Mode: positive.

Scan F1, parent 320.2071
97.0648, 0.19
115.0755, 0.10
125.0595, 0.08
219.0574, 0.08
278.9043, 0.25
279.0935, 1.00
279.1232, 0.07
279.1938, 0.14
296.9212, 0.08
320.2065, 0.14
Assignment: Tentative composition C15H30NO6+. A better scan would help confirm this. Some main peaks are unassigned, so the spectrum may be mixed. It comes off at 3.0 min.

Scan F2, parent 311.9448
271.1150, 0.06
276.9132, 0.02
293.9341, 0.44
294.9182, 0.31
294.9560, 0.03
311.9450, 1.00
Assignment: Likely inorganic or metal-containing ion. It comes off at 3.0 min.

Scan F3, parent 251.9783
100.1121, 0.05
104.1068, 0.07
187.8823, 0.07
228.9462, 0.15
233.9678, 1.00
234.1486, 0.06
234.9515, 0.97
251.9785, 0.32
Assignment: Likely inorganic or metal-containing ion. It comes off at 3.0 min.

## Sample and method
Instrument: Q Exactive
Run type: blank
Method: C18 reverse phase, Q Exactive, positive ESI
Dataset: Lab ETNP 2017 and 2018
